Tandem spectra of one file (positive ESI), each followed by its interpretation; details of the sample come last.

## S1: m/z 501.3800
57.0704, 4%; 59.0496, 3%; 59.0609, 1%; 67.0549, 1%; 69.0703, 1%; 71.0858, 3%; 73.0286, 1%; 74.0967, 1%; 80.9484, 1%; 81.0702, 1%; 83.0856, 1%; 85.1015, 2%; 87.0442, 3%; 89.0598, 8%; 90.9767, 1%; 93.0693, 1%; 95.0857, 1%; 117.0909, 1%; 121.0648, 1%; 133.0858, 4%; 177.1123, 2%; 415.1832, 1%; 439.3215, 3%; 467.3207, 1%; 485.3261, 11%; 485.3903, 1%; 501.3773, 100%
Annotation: Tentative composition C28H53O7+. A better scan would help confirm this. tR 4.9 min.
Assigned peaks: 57.0704: C4H9+; 59.0496: C3H7O+; 67.0549: C5H7+; 69.0703: C5H9+; 71.0858: C5H11+; 73.0286: C3H5O2+; 81.0702: C6H9+; 83.0856: C6H11+; 85.1015: C6H13+; 87.0442: C4H7O2+; 93.0693: C7H9+; 95.0857: C7H11+; 117.0909: C6H13O2+; 121.0648: C8H9O+; 501.3773: C28H53O7+ precursor

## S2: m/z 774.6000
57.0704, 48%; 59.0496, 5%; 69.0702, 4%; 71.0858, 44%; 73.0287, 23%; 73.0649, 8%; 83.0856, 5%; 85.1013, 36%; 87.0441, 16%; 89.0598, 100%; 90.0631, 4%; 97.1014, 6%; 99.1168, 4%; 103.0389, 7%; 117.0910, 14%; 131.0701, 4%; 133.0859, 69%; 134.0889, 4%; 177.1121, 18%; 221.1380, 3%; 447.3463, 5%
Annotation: Ion C39H84NO13+, likely [M+NH4]+ of C39H80O13; structure open. tR 4.9 min.
Structure candidates for C39H80O13 [M+NH4]+, most likely first: CCCCCCCCCCCCCCCOCCOCCOCCOCCOCCOCCOCCOCCOCCOCCOCCOCCO, p=8%; CCCCCCCCCCCCCOCC(C)OCC(C)OCCOCCOCCOCCOCCOCCOCCOCCOCCOCCO (in silico), p=3%; CCCCCCCCCCCCOCC(C)OCC(C)OCC(C)OCCOCCOCCOCCOCCOCCOCCOCCOCCO (in silico), p=3%; not listed, p=86%
Assigned peaks: 57.0704: C4H9+; 59.0496: C3H7O+; 69.0702: C5H9+; 71.0858: C5H11+; 73.0287: C3H5O2+; 73.0649: C4H9O+; 83.0856: C6H11+; 85.1013: C6H13+; 87.0441: C4H7O2+; 89.0598: C4H9O2+; 97.1014: C7H13+; 103.0389: C4H7O3+; 117.0910: C6H13O2+; 133.0859: C6H13O3+; 177.1121: C8H17O4+

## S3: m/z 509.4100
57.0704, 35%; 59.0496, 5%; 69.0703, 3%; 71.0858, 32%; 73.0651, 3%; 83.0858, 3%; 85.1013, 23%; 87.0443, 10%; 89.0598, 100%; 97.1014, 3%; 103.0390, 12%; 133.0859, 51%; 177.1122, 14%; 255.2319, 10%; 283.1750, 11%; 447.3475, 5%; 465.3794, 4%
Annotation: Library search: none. Formula: undetermined. Low-mass fragments fit 103.0390 C4H7O3+, 89.0598 C4H9O2+, 87.0443 C4H7O2+, 85.1013 C6H13+, 71.0858 C5H11+, 57.0704 C4H9+. Commonly read as 89.0598 (polyethylene glycol unit), though other structures fit. tR 4.9 min.

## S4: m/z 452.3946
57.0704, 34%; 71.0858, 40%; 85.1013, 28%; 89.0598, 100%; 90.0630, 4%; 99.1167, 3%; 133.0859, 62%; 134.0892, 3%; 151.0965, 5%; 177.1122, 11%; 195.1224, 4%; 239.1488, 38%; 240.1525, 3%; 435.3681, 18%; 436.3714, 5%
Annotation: [M+NH4]+ of C24H50O6; a weak lead is CCCCCCCCCCCCCCOCCOCCOCCOCCOCCO or something close to it. Likely class: Organooxygen compounds. tR 4.9 min.
Structure candidates for C24H50O6 [M+NH4]+, most likely first: CCCCCCCCCCCCCCOCCOCCOCCOCCOCCO, p=55%; not listed, p=45%
Assigned peaks: 57.0704: C4H9+; 71.0858: C5H11+; 85.1013: C6H13+; 151.0965: C6H15O4+; 195.1224: C8H19O5+; 239.1488: C10H23O6+; 435.3681: C24H51O6+ (loss of NH3)

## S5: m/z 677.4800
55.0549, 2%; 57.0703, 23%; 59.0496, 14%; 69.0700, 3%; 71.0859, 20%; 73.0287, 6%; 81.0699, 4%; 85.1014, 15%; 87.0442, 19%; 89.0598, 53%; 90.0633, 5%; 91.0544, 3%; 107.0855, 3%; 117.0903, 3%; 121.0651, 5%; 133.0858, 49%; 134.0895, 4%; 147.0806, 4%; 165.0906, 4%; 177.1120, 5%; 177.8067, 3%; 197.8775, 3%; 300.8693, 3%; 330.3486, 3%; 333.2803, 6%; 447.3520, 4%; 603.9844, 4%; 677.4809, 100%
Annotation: Tentative composition C34H70NaO11+. This ion alone may not settle the call. tR 4.9 min.
Assigned peaks: 55.0549: C4H7+; 57.0703: C4H9+; 59.0496: C3H7O+; 69.0700: C5H9+; 71.0859: C5H11+; 73.0287: C3H5O2+; 81.0699: C6H9+; 85.1014: C6H13+; 87.0442: C4H7O2+; 89.0598: C4H9O2+; 91.0544: C7H7+; 107.0855: C8H11+; 117.0903: C6H13O2+; 121.0651: C8H9O+; 133.0858: C6H13O3+; 147.0806: C10H11O+; 165.0906: C10H13O2+; 177.1120: C8H17O4+; 333.2803: C22H37O2+; 677.4809: C34H70NaO11+ precursor

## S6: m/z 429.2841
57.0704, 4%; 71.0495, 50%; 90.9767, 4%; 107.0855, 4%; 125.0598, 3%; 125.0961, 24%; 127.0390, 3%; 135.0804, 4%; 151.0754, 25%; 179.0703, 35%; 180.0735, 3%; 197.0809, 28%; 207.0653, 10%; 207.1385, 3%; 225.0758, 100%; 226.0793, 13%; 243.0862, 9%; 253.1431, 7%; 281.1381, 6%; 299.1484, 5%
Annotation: Ion C23H41O7+, likely [M+H]+ of C23H40O7; structure open. tR 4.9 min.
Assigned peaks: 71.0495: C4H7O+; 125.0961: C8H13O+; 135.0804: C9H11O+; 151.0754: C9H11O2+; 179.0703: C10H11O3+; 197.0809: C10H13O4+; 207.0653: C11H11O4+; 225.0758: C11H13O5+; 243.0862: C11H15O6+; 253.1431: C14H21O4+; 299.1484: C15H23O6+

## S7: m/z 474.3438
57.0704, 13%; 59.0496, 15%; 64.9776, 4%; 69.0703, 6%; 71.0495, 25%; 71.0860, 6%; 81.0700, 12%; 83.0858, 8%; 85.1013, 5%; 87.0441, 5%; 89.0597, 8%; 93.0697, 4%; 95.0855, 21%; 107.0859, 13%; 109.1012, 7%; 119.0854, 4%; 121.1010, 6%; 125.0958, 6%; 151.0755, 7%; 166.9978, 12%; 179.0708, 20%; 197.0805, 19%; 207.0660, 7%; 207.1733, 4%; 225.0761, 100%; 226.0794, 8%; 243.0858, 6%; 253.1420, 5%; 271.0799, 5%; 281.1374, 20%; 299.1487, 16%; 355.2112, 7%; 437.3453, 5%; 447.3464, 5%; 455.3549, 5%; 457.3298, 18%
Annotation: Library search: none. Formula: undetermined. Low-mass fragments fit 121.1010 C9H13+, 109.1012 C8H13+, 107.0859 C8H11+, 95.0855 C7H11+, 89.0597 C4H9O2+, 85.1013 C6H13+, 83.0858 C6H11+, 81.0700 C6H9+, 71.0860 C5H11+, 71.0495 C4H7O+, 69.0703 C5H9+, 59.0496 C3H7O+, 57.0704 C4H9+. tR 4.9 min.

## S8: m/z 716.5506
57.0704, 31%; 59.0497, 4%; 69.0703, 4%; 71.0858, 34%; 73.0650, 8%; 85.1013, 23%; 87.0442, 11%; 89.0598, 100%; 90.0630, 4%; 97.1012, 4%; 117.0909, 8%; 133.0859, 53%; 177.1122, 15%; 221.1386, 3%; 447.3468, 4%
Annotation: [M+NH4]+ of C36H74O12; a weak lead is CCCCCCCCCCCCCCOCCOCCOCCOCCOCCOCCOCCOCCOCCOCCOCCO or something close to it. Likely class: Organooxygen compounds. tR 4.9 min.
Structure candidates for C36H74O12 [M+NH4]+, most likely first: CCCCCCCCCCCCCCOCCOCCOCCOCCOCCOCCOCCOCCOCCOCCOCCO, p=56%; not listed, p=44%
Assigned peaks: 57.0704: C4H9+; 71.0858: C5H11+; 73.0650: C4H9O+; 85.1013: C6H13+; 87.0442: C4H7O2+; 89.0598: C4H9O2+; 97.1012: C7H13+; 117.0909: C6H13O2+; 133.0859: C6H13O3+; 177.1122: C8H17O4+

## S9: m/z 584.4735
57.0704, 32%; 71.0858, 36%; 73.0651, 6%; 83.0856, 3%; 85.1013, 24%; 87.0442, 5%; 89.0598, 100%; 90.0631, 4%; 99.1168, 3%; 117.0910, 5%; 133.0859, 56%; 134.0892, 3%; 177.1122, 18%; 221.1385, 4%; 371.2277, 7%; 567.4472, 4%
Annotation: [M+NH4]+ of C30H62O9; a weak lead is CCCCCCCCCCCCCCOCCOCCOCCOCCOCCOCCOCCOCCO or something close to it. Likely class: Organooxygen compounds. tR 4.9 min.
Structure candidates for C30H62O9 [M+NH4]+, most likely first: CCCCCCCCCCCCCCOCCOCCOCCOCCOCCOCCOCCOCCO, p=51%; not listed, p=49%
Assigned peaks: 57.0704: C4H9+; 71.0858: C5H11+; 73.0651: C4H9O+; 85.1013: C6H13+; 87.0442: C4H7O2+; 89.0598: C4H9O2+; 117.0910: C6H13O2+; 133.0859: C6H13O3+; 177.1122: C8H17O4+; 371.2277: C16H35O9+

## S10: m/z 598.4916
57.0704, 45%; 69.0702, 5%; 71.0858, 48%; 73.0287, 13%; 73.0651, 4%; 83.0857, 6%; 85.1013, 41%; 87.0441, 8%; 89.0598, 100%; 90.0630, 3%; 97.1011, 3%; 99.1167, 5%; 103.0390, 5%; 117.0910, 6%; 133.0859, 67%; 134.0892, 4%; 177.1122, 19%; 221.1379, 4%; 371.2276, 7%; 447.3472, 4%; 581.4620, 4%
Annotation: [M+NH4]+ of C31H64O9; a weak lead is CCCCCCCCCCCCCCCOCCOCCOCCOCCOCCOCCOCCOCCO or something close to it. Likely class: Organooxygen compounds. tR 4.9 min.
Structure candidates for C31H64O9 [M+NH4]+, most likely first: CCCCCCCCCCCCCCCOCCOCCOCCOCCOCCOCCOCCOCCO, p=65%; not listed, p=35%
Assigned peaks: 57.0704: C4H9+; 69.0702: C5H9+; 71.0858: C5H11+; 73.0287: C3H5O2+; 73.0651: C4H9O+; 83.0857: C6H11+; 85.1013: C6H13+; 87.0441: C4H7O2+; 99.1167: C7H15+; 103.0390: C4H7O3+; 117.0910: C6H13O2+; 371.2276: C16H35O9+; 581.4620: C31H65O9+ (loss of NH3)

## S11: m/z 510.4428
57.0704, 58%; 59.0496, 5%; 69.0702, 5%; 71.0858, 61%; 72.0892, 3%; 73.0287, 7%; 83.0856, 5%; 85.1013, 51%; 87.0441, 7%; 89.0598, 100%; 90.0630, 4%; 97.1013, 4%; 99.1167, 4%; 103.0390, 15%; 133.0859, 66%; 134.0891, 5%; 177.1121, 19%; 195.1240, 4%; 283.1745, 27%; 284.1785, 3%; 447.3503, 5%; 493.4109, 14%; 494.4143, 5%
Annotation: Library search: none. Formula: undetermined. Low-mass fragments fit 103.0390 C4H7O3+, 89.0598 C4H9O2+, 87.0441 C4H7O2+, 85.1013 C6H13+, 73.0287 C3H5O2+, 71.0858 C5H11+, 69.0702 C5H9+, 57.0704 C4H9+. Commonly read as 89.0598 (polyethylene glycol unit), though other structures fit. tR 5.0 min.

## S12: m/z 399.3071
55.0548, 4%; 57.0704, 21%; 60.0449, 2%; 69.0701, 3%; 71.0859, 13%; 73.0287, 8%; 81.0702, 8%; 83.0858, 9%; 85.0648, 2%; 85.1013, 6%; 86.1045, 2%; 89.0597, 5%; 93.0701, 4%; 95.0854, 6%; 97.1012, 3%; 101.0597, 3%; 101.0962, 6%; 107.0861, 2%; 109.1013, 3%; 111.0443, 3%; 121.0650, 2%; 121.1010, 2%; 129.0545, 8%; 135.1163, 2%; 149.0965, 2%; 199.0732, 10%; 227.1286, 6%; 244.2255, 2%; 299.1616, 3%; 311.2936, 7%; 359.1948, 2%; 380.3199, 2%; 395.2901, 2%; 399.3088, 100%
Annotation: [M+Na]+ of C21H44O5; a weak lead is 2-[2-[2-(2-tridecoxyethoxy)ethoxy]ethoxy]ethanol, CCCCCCCCCCCCCOCCOCCOCCOCCO or something close to it. Likely class: Organooxygen compounds. This ion alone may not settle the call. tR 5.0 min.
Assigned peaks: 55.0548: C4H7+; 57.0704: C4H9+; 69.0701: C5H9+; 71.0859: C5H11+; 73.0287: C3H5O2+; 81.0702: C6H9+; 83.0858: C6H11+; 85.0648: C5H9O+; 85.1013: C6H13+; 93.0701: C7H9+; 95.0854: C7H11+; 97.1012: C7H13+; 101.0597: C5H9O2+; 101.0962: C6H13O+; 107.0861: C8H11+; 109.1013: C8H13+; 111.0443: C6H7O2+; 121.0650: C8H9O+; 121.1010: C9H13+; 129.0545: C6H9O3+; 135.1163: C10H15+; 149.0965: C10H13O+; 311.2936: C20H39O2+ (loss of CH5NaO3); 399.3088: C21H44NaO5+ precursor

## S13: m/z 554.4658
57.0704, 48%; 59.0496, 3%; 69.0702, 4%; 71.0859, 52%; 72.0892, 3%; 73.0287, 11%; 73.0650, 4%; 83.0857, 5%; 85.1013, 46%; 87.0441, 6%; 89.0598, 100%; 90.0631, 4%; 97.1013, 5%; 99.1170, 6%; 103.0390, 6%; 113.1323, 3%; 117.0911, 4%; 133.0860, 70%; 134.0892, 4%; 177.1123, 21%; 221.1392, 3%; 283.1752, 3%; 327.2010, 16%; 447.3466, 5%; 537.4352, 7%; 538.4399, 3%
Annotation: [M+NH4]+ of C29H60O8; a weak lead is CCCCCCCCCCCCCCCOCCOCCOCCOCCOCCOCCOCCO or something close to it. Likely class: Organooxygen compounds. tR 5.0 min.
Structure candidates for C29H60O8 [M+NH4]+, most likely first: CCCCCCCCCCCCCCCOCCOCCOCCOCCOCCOCCOCCO, p=64%; not listed, p=36%
Assigned peaks: 57.0704: C4H9+; 69.0702: C5H9+; 71.0859: C5H11+; 73.0287: C3H5O2+; 73.0650: C4H9O+; 83.0857: C6H11+; 85.1013: C6H13+; 87.0441: C4H7O2+; 97.1013: C7H13+; 99.1170: C7H15+; 103.0390: C4H7O3+; 117.0911: C6H13O2+; 327.2010: C14H31O8+; 537.4352: C29H61O8+ (loss of NH3)

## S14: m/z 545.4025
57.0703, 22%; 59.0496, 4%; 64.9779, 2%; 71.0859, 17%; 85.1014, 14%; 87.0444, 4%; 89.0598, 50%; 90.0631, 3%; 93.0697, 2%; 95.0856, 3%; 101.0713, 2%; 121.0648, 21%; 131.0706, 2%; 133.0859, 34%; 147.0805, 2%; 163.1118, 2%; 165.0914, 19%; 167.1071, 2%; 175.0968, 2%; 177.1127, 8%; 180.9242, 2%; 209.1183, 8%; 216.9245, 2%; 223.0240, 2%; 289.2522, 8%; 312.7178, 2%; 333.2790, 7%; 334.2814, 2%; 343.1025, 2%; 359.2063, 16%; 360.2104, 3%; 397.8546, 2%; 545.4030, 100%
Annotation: Tentative composition C28H58NaO8+. This ion alone may not settle the call. tR 5.0 min.
Assigned peaks: 57.0703: C4H9+; 59.0496: C3H7O+; 71.0859: C5H11+; 85.1014: C6H13+; 87.0444: C4H7O2+; 93.0697: C7H9+; 95.0856: C7H11+; 121.0648: C8H9O+; 131.0706: C6H11O3+; 147.0805: C10H11O+; 165.0914: C10H13O2+; 209.1183: C12H17O3+; 289.2522: C20H33O+; 359.2063: C16H32NaO7+; 545.4030: C28H58NaO8+ precursor

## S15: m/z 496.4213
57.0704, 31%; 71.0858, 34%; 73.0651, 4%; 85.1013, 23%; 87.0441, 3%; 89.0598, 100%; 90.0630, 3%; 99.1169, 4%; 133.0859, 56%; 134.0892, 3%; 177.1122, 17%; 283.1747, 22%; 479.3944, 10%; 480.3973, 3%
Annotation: [M+NH4]+ of C26H54O7; a weak lead is 3,6,9,12,15,18-Hexaoxadotriacontan-1-ol, CCCCCCCCCCCCCCOCCOCCOCCOCCOCCOCCO or something close to it. Likely class: Organooxygen compounds. tR 5.0 min.
Structure candidates for C26H54O7 [M+NH4]+, most likely first: 3,6,9,12,15,18-Hexaoxadotriacontan-1-ol, CCCCCCCCCCCCCCOCCOCCOCCOCCOCCOCCO, p=58%; not listed, p=42%
Assigned peaks: 57.0704: C4H9+; 71.0858: C5H11+; 85.1013: C6H13+; 283.1747: C12H27O7+; 479.3944: C26H55O7+ (loss of NH3)

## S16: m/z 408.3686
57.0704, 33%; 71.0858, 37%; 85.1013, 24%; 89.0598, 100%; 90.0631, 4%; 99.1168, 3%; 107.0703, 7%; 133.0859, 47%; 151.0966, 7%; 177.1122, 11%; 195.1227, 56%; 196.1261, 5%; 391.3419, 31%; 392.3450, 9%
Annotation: [M+NH4]+ of C22H46O5; a weak lead is 2-[2-[2-(2-tetradecoxyethoxy)ethoxy]ethoxy]ethanol, CCCCCCCCCCCCCCOCCOCCOCCOCCO or something close to it. Likely class: Organooxygen compounds. tR 5.0 min.
Structure candidates for C22H46O5 [M+NH4]+, most likely first: 2-[2-[2-(2-tetradecoxyethoxy)ethoxy]ethoxy]ethanol, CCCCCCCCCCCCCCOCCOCCOCCOCCO, p=69%; not listed, p=31%
Assigned peaks: 57.0704: C4H9+; 71.0858: C5H11+; 85.1013: C6H13+; 107.0703: C4H11O3+; 151.0966: C6H15O4+; 195.1227: C8H19O5+; 391.3419: C22H47O5+ (loss of NH3)

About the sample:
Organism or sample type: Homo sapiens
MS platform: Q Exactive
Sample: method: C18 reverse phase, positive ESI, Q Exactive; extract: ethanol-water (9:1); time: day 1; material: arm skin swab
Tags: SEED, untargeted metabolomics, fecal
MassIVE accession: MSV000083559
